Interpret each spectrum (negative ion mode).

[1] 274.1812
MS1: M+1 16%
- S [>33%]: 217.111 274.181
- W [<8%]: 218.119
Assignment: Ion C17H24NO2-, likely [M-H]- of C17H25NO2; structure open. Confidence 0.80. Retention 2530 s.
Annotated peaks: 217.111 = C13H15NO2-• | 274.181 = precursor

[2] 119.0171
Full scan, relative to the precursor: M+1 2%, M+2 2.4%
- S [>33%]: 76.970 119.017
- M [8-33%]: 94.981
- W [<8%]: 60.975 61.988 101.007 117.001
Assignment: Likely inorganic or metal-containing ion. Confidence 0.80. Retention 2619 s.

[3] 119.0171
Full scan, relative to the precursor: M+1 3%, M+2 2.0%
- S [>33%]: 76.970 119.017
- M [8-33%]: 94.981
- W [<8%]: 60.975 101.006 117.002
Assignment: Likely inorganic or metal-containing ion. Confidence 0.80. Retention 2536 s.

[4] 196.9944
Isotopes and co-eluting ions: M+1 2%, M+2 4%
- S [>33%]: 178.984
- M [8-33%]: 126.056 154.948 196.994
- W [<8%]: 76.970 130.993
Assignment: Formula candidates: C5H9O4S2- (61% of fragment height). Mass differences fit H2O to 178.984, C3H6 to 154.948. Retention 2532 s.

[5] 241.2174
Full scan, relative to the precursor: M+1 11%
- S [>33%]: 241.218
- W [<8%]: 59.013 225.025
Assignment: Composition C15H29O2-; not identified further. A better scan would help confirm this. Retention 2522 s.

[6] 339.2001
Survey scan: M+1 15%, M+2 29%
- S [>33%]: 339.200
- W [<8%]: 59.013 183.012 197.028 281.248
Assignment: Ion C19H31O3S-, likely [M-H]- of C19H32O3S; structure open. Confidence 0.75. Retention 2525 s.
Annotated peaks: 59.013 = C2H3O2- | 183.012 = C8H7O3S- | 197.028 = C9H9O3S- | 339.200 = precursor
Ranked candidates for C19H32O3S [M-H]-: 4-tridecan-3-ylbenzenesulfonic acid, CCCCCCCCCCC(CC)c1ccc(S(=O)(=O)O)cc1 (0.13) | 4-(5-methyldodecan-3-yl)benzenesulfonic acid, CCCCCCCC(C)CC(CC)c1ccc(S(=O)(=O)O)cc1 (0.05) | 4-tridecylbenzenesulfonic acid, CCCCCCCCCCCCCc1ccc(S(=O)(=O)O)cc1 (0.04) | 4-(5-methyldodecan-6-yl)benzenesulfonic acid, CCCCCCC(c1ccc(S(=O)(=O)O)cc1)C(C)CCCC (0.03) | other (0.75)

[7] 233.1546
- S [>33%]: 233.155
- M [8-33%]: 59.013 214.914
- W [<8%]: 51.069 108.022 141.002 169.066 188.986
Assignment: Tentative composition C15H21O2-. Confidence 0.74. The spectrum may be mixed. Retention 2678 s.
Annotated peaks: 59.013 = C2H3O2- | 108.022 = C6H4O2-• | 233.155 = precursor

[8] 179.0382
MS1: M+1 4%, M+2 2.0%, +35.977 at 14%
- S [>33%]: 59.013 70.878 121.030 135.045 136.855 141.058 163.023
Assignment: Tentative composition C6H11O4S-. A better scan would help confirm this. Retention 2676 s.

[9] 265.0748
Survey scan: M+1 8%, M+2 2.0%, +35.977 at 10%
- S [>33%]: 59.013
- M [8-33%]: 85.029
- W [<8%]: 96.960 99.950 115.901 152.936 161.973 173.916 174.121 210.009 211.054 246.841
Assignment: Tentative composition C10H17O6S-. A better scan would help confirm this. Confidence 0.79. Retention 2529 s.
Annotated peaks: 59.013 = C2H3O2- | 85.029 = C4H5O2-

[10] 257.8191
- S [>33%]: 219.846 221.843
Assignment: Likely inorganic or metal-containing ion. Confidence 0.65. Retention 2635 s.

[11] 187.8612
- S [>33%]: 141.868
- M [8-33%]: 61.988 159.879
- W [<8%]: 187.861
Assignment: Likely inorganic or metal-containing ion. Confidence 0.80. Retention 2662 s.

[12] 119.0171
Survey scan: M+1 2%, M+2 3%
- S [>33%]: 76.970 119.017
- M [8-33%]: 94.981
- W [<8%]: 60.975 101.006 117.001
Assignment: Likely inorganic or metal-containing ion. Confidence 0.80. Retention 2582 s.

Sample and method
Organism or sample type: Mus musculus
Mass spectrometer: Thermo Exactive Plus Orbitrap
Study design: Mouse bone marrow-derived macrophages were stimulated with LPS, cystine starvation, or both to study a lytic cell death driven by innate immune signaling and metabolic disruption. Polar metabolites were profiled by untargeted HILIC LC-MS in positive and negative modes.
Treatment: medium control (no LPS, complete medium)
Method: HILIC, negative mode
Time: 9 h
Genotype: wild type
Material: bone marrow-derived macrophages
Data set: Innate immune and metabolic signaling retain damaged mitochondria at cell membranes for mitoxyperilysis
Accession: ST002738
